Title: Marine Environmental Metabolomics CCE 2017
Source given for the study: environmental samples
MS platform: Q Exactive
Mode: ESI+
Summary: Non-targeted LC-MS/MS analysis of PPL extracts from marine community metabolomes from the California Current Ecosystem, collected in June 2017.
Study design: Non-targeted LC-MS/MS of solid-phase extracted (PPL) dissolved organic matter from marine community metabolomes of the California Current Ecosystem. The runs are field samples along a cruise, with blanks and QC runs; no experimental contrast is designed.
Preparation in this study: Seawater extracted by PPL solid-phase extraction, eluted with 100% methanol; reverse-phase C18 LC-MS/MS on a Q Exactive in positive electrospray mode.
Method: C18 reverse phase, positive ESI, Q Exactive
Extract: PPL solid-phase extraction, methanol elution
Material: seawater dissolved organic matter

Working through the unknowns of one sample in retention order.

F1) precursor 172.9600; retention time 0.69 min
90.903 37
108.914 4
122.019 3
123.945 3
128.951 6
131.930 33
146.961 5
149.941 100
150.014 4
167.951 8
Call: Likely inorganic or metal-containing ion. Estimated probability 0.80.

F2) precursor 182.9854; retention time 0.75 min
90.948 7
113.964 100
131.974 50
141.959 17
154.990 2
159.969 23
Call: Likely inorganic or metal-containing ion. Estimated probability 0.80.

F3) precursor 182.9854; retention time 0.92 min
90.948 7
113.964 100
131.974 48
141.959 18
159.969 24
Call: Likely inorganic or metal-containing ion. Estimated probability 0.80.

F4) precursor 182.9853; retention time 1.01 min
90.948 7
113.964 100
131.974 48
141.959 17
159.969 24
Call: Likely inorganic or metal-containing ion. Estimated probability 0.80.

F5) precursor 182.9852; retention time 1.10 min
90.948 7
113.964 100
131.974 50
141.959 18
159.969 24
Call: Likely inorganic or metal-containing ion. Estimated probability 0.80.

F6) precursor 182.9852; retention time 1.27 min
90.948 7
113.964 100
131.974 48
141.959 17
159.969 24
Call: Likely inorganic or metal-containing ion. Estimated probability 0.80.

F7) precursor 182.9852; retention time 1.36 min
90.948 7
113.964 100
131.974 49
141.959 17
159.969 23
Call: Likely inorganic or metal-containing ion. Estimated probability 0.80.

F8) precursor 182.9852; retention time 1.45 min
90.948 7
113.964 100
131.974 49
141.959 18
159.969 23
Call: Likely inorganic or metal-containing ion. Estimated probability 0.80.

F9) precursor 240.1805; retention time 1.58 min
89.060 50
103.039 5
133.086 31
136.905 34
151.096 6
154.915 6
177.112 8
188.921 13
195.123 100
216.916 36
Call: C10H26NO5+; most likely C10H22O5 as [M+NH4]+. No structure assigned. Likely class: Organooxygen compounds. A better scan would help confirm this. Estimated probability 0.88.
Assigned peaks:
  195.123: C8H19O5+ (C2H7N lost)
  177.112: C8H17O4+ (C2H9NO lost)
  151.096: C6H15O4+ (C4H11NO lost)
  103.039: C4H7O3+ (C6H19NO2 lost)
  89.060: C4H9O2+ (C6H17NO3 lost)
Chance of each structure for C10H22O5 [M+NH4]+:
  3,6,9,12-Tetraoxatetradecan-1-ol, CCOCCOCCOCCOCCO: 0.39
  none of these: 0.61

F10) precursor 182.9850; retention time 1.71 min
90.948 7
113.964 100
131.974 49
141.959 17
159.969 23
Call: Likely inorganic or metal-containing ion. Estimated probability 0.80.

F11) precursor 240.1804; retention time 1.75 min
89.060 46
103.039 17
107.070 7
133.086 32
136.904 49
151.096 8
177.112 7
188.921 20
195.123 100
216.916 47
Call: C10H26NO5+; most likely C10H22O5 as [M+NH4]+. No structure assigned. A better scan would help confirm this. Estimated probability 0.88.
Assigned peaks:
  195.123: C8H19O5+ (C2H7N lost)
  177.112: C8H17O4+ (C2H9NO lost)
  151.096: C6H15O4+ (C4H11NO lost)
  107.070: C4H11O3+ (C6H15NO2 lost)
  103.039: C4H7O3+ (C6H19NO2 lost)
  89.060: C4H9O2+ (C6H17NO3 lost)
Chance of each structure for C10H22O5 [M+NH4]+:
  3,6,9,12-Tetraoxatetradecan-1-ol, CCOCCOCCOCCOCCO: 0.39
  none of these: 0.61

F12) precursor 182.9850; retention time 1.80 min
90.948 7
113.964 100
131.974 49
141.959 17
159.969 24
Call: Likely inorganic or metal-containing ion. Estimated probability 0.80.

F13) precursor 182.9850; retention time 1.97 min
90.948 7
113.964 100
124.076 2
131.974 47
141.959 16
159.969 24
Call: Likely inorganic or metal-containing ion. Estimated probability 0.80.

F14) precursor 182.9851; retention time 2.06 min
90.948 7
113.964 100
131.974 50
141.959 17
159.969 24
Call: Likely inorganic or metal-containing ion. Estimated probability 0.80.

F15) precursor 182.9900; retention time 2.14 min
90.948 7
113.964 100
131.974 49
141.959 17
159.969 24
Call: Likely inorganic or metal-containing ion. Estimated probability 0.80.

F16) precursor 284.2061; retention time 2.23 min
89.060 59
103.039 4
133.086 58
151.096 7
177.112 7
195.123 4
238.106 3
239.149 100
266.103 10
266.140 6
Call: [M+NH4]+ of C12H26O6; best candidate, uncertain: 3,6,9,12,15-Pentaoxaheptadecan-1-ol, CCOCCOCCOCCOCCOCCO. Likely class: Organooxygen compounds. Estimated probability 0.53.
Assigned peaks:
  239.149: C10H23O6+ (C2H7N lost)
  151.096: C6H15O4+ (C6H15NO2 lost)
  133.086: C6H13O3+ (C6H17NO3 lost)
  89.060: C4H9O2+ (C8H21NO4 lost)
Chance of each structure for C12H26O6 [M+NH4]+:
  3,6,9,12,15-Pentaoxaheptadecan-1-ol, CCOCCOCCOCCOCCOCCO: 0.53
  none of these: 0.47

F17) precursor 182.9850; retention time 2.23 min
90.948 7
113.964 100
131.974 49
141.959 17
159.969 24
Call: Likely inorganic or metal-containing ion. Estimated probability 0.80.

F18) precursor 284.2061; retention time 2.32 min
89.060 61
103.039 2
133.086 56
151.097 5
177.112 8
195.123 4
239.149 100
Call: [M+NH4]+ of C12H26O6; best candidate, uncertain: 3,6,9,12,15-Pentaoxaheptadecan-1-ol, CCOCCOCCOCCOCCOCCO. Estimated probability 0.55.
Assigned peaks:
  239.149: C10H23O6+ (C2H7N lost)
  151.097: C6H15O4+ (C6H15NO2 lost)
  133.086: C6H13O3+ (C6H17NO3 lost)
  89.060: C4H9O2+ (C8H21NO4 lost)
Chance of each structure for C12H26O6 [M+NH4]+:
  3,6,9,12,15-Pentaoxaheptadecan-1-ol, CCOCCOCCOCCOCCOCCO: 0.55
  none of these: 0.45

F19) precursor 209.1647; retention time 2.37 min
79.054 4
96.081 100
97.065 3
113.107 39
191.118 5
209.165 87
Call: Ion formula probably C12H21N2O+. Estimated probability 0.82.
Assigned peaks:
  209.165: C12H21N2O+ precursor
  113.107: C6H13N2+ (C6H8O lost)
  96.081: C6H10N+ (C6H11NO lost)
  79.054: C6H7+ (C6H14N2O lost)

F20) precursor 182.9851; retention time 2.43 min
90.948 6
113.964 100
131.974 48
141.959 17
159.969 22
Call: Likely inorganic or metal-containing ion. Estimated probability 0.80.

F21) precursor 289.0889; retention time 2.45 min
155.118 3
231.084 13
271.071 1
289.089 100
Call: C10H18NaO8+; most likely C10H18O8 as [M+Na]+. No structure assigned. Estimated probability 0.72.
Assigned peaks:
  289.089: C10H18NaO8+ precursor
  231.084: C8H16NaO6+ (C2H2O2 lost)
Chance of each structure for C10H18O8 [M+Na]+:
  COCC1OC(OC)C(OCC(=O)O)C(O)C1O: 0.10
  COCC1OC(OC)C(O)C(OCC(=O)O)C1O: 0.03
  none of these: 0.87

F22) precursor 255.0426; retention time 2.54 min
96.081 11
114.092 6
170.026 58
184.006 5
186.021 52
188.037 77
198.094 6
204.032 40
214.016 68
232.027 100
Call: Small ions: 96.081 C6H10N+. No formula scored well. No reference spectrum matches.

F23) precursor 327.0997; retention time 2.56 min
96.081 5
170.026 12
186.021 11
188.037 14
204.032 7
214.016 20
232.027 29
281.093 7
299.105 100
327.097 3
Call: Precursor loses CO to 299.105. Candidate ion formulas, none certain: C14H19N2O5S+ (score 0.27, explains 93%). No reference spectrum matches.

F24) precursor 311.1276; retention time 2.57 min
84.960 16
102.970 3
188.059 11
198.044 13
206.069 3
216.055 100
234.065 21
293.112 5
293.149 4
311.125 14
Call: Ion formula probably C19H19O4+. The call may need more than this one scan. Much of the strong signal is not assigned to this ion.

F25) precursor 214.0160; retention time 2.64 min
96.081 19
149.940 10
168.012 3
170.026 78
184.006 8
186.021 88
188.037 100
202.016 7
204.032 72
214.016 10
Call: Probably not a sample metabolite as such: iron adduct ion, FeC7H12NO3+. Estimated probability 0.78.

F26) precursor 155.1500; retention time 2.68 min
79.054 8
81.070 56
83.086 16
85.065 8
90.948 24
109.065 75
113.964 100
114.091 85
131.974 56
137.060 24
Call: No formula scored well. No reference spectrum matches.

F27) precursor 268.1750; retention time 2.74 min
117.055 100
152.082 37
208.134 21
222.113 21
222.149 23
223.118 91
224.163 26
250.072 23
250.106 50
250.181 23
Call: Ion formula probably C11H26NO6+. The call may need more than this one scan.

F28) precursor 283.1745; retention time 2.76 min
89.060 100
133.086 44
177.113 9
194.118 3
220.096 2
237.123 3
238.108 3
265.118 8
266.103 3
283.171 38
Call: [M+H]+ of C12H26O7, probably Hexaethylene glycol, OCCOCCOCCOCCOCCOCCO. Estimated probability 0.84.
Assigned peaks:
  177.113: C8H17O4+ from *CCOCCOCCOCCO
  133.086: C6H13O3+ from *CCOCCOCCO
  89.060: C4H9O2+ from *CCOCCO
Chance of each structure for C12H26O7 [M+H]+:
  Hexaethylene glycol, OCCOCCOCCOCCOCCOCCO: 0.84
  none of these: 0.16

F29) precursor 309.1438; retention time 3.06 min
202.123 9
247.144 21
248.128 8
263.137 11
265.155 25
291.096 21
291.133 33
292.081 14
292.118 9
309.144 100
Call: Ion formula C15H21N2O5+; adduct and structure open. A better scan would help confirm this. Estimated probability 0.96.
Assigned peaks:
  309.144: C15H21N2O5+ precursor
  292.118: C15H18NO5+ (NH3 lost)
  291.133: C15H19N2O4+ (H2O lost)
  265.155: C14H21N2O3+ (CO2 lost)
  248.128: C14H18NO3+ (CH3NO2 lost)
  247.144: C14H19N2O2+ (CH2O3 lost)
  202.123: C13H16NO+ (C2H5NO4 lost)

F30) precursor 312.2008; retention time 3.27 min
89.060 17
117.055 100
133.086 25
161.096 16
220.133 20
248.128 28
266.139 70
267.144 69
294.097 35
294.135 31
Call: C13H30NO7+; most likely C13H26O7 as [M+NH4]+. No structure assigned.
